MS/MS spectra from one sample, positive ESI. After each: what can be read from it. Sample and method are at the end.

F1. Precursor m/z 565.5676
281.296 / 30 C18H37N2+; 282.280 / 100 C18H36NO+; 283.283 / 20; 299.306 / 23 C18H39N2O+; 300.310 / 5; 309.327 / 28 C20H41N2+; 310.311 / 94 C20H40NO+; 311.314 / 22; 327.337 / 19 C20H43N2O+; 328.341 / 5; 565.568 / 5 C36H73N2O2+ precursor
Call: [M+H]+ of C36H72N2O2; probably N-[2-(hexadecanoylamino)ethyl]octadecanamide, CCCCCCCCCCCCCCCCCC(=O)NCCNC(=O)CCCCCCCCCCCCCCC or a near isomer. Likely class: Fatty Acyls. Confidence 0.73. Elutes at 6.8 min.
Candidates for C36H72N2O2 [M+H]+, with the chance of each: 0.73 N-[2-(hexadecanoylamino)ethyl]octadecanamide, CCCCCCCCCCCCCCCCCC(=O)NCCNC(=O)CCCCCCCCCCCCCCC | 0.27 not listed

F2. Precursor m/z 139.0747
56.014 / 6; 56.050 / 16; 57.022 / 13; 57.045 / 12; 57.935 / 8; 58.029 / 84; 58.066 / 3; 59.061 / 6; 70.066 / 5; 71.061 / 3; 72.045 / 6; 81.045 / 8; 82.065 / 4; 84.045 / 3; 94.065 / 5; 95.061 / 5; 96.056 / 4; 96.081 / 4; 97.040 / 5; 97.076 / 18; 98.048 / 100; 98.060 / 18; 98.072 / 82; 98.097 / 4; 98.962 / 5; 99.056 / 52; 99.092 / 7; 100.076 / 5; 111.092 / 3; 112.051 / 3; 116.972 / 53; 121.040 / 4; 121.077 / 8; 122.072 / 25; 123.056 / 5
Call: Small ions: 122.072 C6H8N3+, 99.056 C4H7N2O+, 98.072 C4H8N3+, 98.060 C5H8NO+, 97.076 C5H9N2+, 97.040 C4H5N2O+, 81.045 C4H5N2+, 72.045 C3H6NO+, 70.066 C4H8N+, 59.061 C2H7N2+. Elutes at 6.8 min.

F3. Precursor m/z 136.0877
53.998 / 17; 54.034 / 12 C3H4N+ loss of C4H6N2; 55.030 / 9 C2H3N2+ loss of C5H7N; 55.042 / 32; 56.014 / 17; 56.050 / 2 C3H6N+ loss of C4H4N2; 67.030 / 2 C3H3N2+ loss of C4H7N; 68.050 / 4 C4H6N+ loss of C3H4N2; 69.045 / 7 C3H5N2+ loss of C4H5N; 79.055 / 1 C6H7+ loss of CH3N3; 80.050 / 1 C5H6N+ loss of C2H4N2; 82.065 / 2 C5H8N+ loss of C2H2N2; 84.045 / 2; 85.040 / 2; 91.054 / 6; 93.070 / 2; 94.040 / 2 C4H4N3+ loss of C3H6; 94.065 / 8 C6H8N+ loss of CH2N2; 95.024 / 5; 95.061 / 27 C5H7N2+ loss of C2H3N; 95.086 / 4; 96.045 / 10; 96.056 / 14 C4H6N3+ loss of C3H4; 96.069 / 8; 96.081 / 7 C6H10N+ loss of CN2; 97.040 / 23; 97.076 / 6 C5H9N2+ loss of C2HN; 108.056 / 1 C5H6N3+ loss of C2H4; 108.081 / 2; 109.076 / 34 C6H9N2+ loss of HCN; 110.060 / 4; 110.072 / 6 C5H8N3+ loss of C2H2; 111.056 / 8; 119.061 / 14 C7H7N2+ loss of NH3; 120.045 / 5; 136.088 / 100 C7H10N3+ precursor
Call: Ion formula probably C7H10N3+. Confidence 0.90. Elutes at 6.8 min.

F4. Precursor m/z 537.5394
236.238 / 4; 264.269 / 7 C18H34N+; 265.273 / 5; 281.296 / 31 C18H37N2+; 282.280 / 100 C18H36NO+; 283.283 / 21; 299.306 / 24 C18H39N2O+; 300.310 / 4
Call: [M+H]+ of C34H68N2O2; probably N-[2-(hexadecanoylamino)ethyl]hexadecanamide, CCCCCCCCCCCCCCCC(=O)NCCNC(=O)CCCCCCCCCCCCCCC or a near isomer. Likely class: Fatty Acyls. Confidence 0.72. Elutes at 6.8 min.
Candidates for C34H68N2O2 [M+H]+, with the chance of each: 0.72 N-[2-(hexadecanoylamino)ethyl]hexadecanamide, CCCCCCCCCCCCCCCC(=O)NCCNC(=O)CCCCCCCCCCCCCCC | 0.28 not listed

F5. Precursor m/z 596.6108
60.045 / 7 C2H6NO+; 70.066 / 4 C4H8N+; 81.070 / 4; 95.086 / 5 C7H11+; 115.087 / 8 C5H11N2O+; 281.296 / 35 C18H37N2+; 282.280 / 100 C18H36NO+; 283.283 / 19; 299.306 / 24 C18H39N2O+; 300.310 / 5; 309.327 / 31 C20H41N2+; 310.311 / 92 C20H40NO+; 311.314 / 20; 327.337 / 23 C20H43N2O+; 328.341 / 5; 565.568 / 19 C36H73N2O2+ loss of CH5N; 566.571 / 10
Call: Ion formula probably C37H78N3O2+. Confidence 0.53. Elutes at 6.9 min.
Candidates for C37H74N2O2 [M+NH4]+, with the chance of each: 0.50 N-[2-(heptadecanoylamino)ethyl]octadecanamide, CCCCCCCCCCCCCCCCCC(=O)NCCNC(=O)CCCCCCCCCCCCCCCC | 0.50 not listed

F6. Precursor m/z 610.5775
56.050 / 4; 57.070 / 5 C4H9+; 60.045 / 4 C2H6NO+; 67.055 / 5 C5H7+; 69.070 / 4; 70.066 / 12 C4H8N+; 71.086 / 4 C5H11+; 74.097 / 4; 81.070 / 6 C6H9+; 82.065 / 6 C5H8N+; 83.086 / 6 C6H11+; 93.070 / 3; 95.086 / 7 C7H11+; 97.101 / 4; 107.086 / 4; 109.102 / 4 C8H13+; 115.087 / 22; 252.269 / 5 C17H34N+; 264.269 / 62 C18H34N+; 268.300 / 4 C18H38N+; 269.304 / 4; 280.300 / 14 C19H38N+; 281.295 / 19; 282.280 / 68 C18H36NO+; 283.283 / 13; 292.301 / 100 C20H38N+; 293.304 / 21; 299.306 / 15; 300.273 / 4; 309.327 / 18; 310.311 / 63 C20H40NO+; 311.315 / 13; 327.338 / 15; 351.302 / 4; 565.568 / 12; 566.572 / 5
Call: C38H76NO4+; most likely C38H75NO4 as [M+H]+. No structure assigned. Confidence 0.99. Elutes at 6.9 min.

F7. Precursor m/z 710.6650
56.050 / 4; 57.070 / 6 C4H9+; 60.045 / 17 C2H6NO+; 67.055 / 4; 69.070 / 6 C5H9+; 71.086 / 5 C5H11+; 81.070 / 7 C6H9+; 82.065 / 6 C5H8N+; 83.086 / 5 C6H11+; 93.070 / 3; 95.086 / 7 C7H11+; 97.102 / 7 C7H13+; 109.102 / 5 C8H13+; 121.102 / 4; 135.118 / 3; 252.269 / 15 C17H34N+; 264.269 / 100 C18H34N+; 265.273 / 17; 280.301 / 4; 282.280 / 23 C18H36NO+; 283.283 / 4; 292.301 / 22 C20H38N+; 293.303 / 5; 310.311 / 10 C20H40NO+; 692.657 / 5 C44H86NO4+ loss of H2O
Call: A weak lead: Cer 44:1;O4, C44H87NO5, [M+H]+. Confidence 0.68. Elutes at 6.9 min.

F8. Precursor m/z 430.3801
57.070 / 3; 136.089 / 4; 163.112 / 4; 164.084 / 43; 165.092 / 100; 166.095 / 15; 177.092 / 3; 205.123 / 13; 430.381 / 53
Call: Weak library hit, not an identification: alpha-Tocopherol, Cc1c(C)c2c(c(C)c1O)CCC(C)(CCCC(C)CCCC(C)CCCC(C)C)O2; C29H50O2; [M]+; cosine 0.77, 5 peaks. Elutes at 6.9 min.

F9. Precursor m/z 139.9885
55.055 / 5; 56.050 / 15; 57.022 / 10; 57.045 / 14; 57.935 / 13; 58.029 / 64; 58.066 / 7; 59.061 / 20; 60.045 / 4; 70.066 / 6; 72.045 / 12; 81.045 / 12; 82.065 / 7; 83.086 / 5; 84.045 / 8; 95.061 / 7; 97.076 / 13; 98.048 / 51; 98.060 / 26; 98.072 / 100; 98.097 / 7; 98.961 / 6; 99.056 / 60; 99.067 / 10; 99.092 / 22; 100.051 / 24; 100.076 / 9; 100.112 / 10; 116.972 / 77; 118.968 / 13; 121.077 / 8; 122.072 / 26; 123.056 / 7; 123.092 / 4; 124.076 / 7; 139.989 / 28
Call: Not annotated. Elutes at 6.9 min.

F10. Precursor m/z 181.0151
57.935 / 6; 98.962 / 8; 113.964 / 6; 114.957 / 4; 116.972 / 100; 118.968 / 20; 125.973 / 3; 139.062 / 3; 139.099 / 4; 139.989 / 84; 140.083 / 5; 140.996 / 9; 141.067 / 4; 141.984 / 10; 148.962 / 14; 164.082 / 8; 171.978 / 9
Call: Likely inorganic or metal-containing ion. Confidence 0.80. Elutes at 7.0 min.

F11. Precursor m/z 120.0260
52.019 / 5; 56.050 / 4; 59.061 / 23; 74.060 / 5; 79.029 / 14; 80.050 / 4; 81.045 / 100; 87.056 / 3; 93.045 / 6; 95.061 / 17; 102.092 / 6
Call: Unassigned. Elutes at 7.0 min.

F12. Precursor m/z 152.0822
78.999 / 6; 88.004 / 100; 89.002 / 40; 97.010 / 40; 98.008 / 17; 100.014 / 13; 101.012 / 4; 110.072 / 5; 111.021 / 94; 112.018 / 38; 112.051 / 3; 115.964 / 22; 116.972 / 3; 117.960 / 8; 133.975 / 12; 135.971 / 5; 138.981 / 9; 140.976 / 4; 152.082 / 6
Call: Ion formula probably C7H10N3O+. A better scan would help confirm this. Much of the strong signal is not assigned to this ion. Elutes at 7.0 min.

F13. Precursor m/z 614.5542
55.055 / 13 C4H7+; 57.070 / 32 C4H9+; 60.045 / 9 C2H6NO+; 61.011 / 6 C2H5S+; 67.055 / 25 C5H7+; 69.070 / 23 C5H9+; 70.066 / 29 C4H8N+; 71.086 / 16 C5H11+; 81.070 / 42 C6H9+; 83.086 / 27 C6H11+; 85.101 / 13 C6H13+; 90.037 / 85 C3H8NS+; 95.086 / 56 C7H11+; 97.102 / 26 C7H13+; 109.102 / 26 C8H13+; 111.117 / 10 C8H15+; 123.117 / 12 C9H15+; 238.254 / 9 C16H32N+; 264.269 / 70 C18H34N+; 265.273 / 14; 266.285 / 77 C18H36N+; 267.288 / 12; 282.280 / 20 C18H36NO+; 284.295 / 21 C18H38NO+; 308.296 / 12 C20H38NO+; 312.273 / 62 C19H38NS+; 313.276 / 16; 330.283 / 6 C19H40NOS+; 348.294 / 63 C19H42NO2S+; 349.297 / 12; 356.299 / 20 C21H42NOS+; 532.548 / 15 C36H70NO+ loss of CH6O2S; 550.559 / 100 C36H72NO2+ loss of CH4OS; 551.562 / 35; 596.543 / 15 C37H74NO2S+ loss of H2O; 597.549 / 11
Call: Ion formula probably C37H76NO3S+. Confidence 0.65. Elutes at 7.0 min.

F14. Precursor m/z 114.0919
54.034 / 5 C3H4N+ loss of C3H8O; 55.018 / 4 C3H3O+ loss of C3H9N; 55.055 / 4 C4H7+ loss of C2H5NO; 56.050 / 15 C3H6N+ loss of C3H6O; 57.034 / 3 C3H5O+ loss of C3H7N; 58.066 / 9 C3H8N+ loss of C3H4O; 59.037 / 25; 59.061 / 37; 60.045 / 6 C2H6NO+ loss of C4H6; 67.030 / 5; 68.050 / 8 C4H6N+ loss of C2H6O; 69.045 / 5; 69.070 / 4 C5H9+ loss of CH3NO; 70.029 / 1; 70.066 / 28 C4H8N+ loss of C2H4O; 71.061 / 4; 72.045 / 10 C3H6NO+ loss of C3H6; 72.081 / 22 C4H10N+ loss of C2H2O; 73.040 / 3; 73.076 / 38; 74.048 / 5; 74.060 / 16 C3H8NO+ loss of C3H4; 74.097 / 16; 79.055 / 5 C6H7+ loss of H2O + NH3; 80.050 / 1; 83.061 / 36; 83.086 / 1; 84.064 / 4; 86.060 / 8 C4H8NO+ loss of C2H4; 95.061 / 4; 96.045 / 7; 96.081 / 11 C6H10N+ loss of H2O; 97.076 / 15; 98.060 / 2 C5H8NO+ loss of CH4; 114.092 / 100 C6H12NO+ precursor
Call: C6H12NO+; most likely C6H11NO as [M+H]+. No structure assigned. Confidence 0.77. Elutes at 7.0 min.
Candidates for C6H11NO [M+H]+, with the chance of each: 0.48 Caprolactam, OC1=NCCCCC1 | 0.06 3-iminohexan-2-one, CCCC(=N)C(C)=O | 0.46 not listed

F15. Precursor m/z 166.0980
83.061 / 7 C4H7N2+ loss of C4H5NO; 124.088 / 100 C6H10N3+ loss of C2H2O; 125.072 / 14 C6H9N2O+ loss of C2H3N; 125.083 / 43; 125.090 / 11; 126.067 / 10 C5H8N3O+ loss of C3H4; 148.088 / 3; 149.072 / 7 C8H9N2O+ loss of NH3; 150.067 / 4 C7H8N3O+ loss of CH4; 166.098 / 27 C8H12N3O+ precursor
Call: C8H12N3O+; most likely C8H11N3O as [M+H]+. No structure assigned. Confidence 0.89. Elutes at 7.0 min.
Candidates for C8H11N3O [M+H]+, with the chance of each: 0.09 N-(2,5-dimethylpyrimidin-4-yl)acetamide, CC(=O)Nc1nc(C)ncc1C (in silico) | 0.04 CC(=O)Nc1cnc(C)nc1C (in silico) | 0.04 CC(=O)Nc1nc(C)cnc1C (in silico) | 0.83 not listed

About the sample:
Source: Mus musculus
Acquired on: Q-Exactive
Preparation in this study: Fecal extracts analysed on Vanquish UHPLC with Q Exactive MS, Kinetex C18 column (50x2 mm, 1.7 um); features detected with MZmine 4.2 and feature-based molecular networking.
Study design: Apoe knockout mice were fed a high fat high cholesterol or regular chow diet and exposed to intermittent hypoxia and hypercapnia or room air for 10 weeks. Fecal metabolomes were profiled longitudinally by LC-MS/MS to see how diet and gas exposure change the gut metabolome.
Material: feces
Genotype: Apoe knockout
Project: ApoEKO IHC mousegut
Accession: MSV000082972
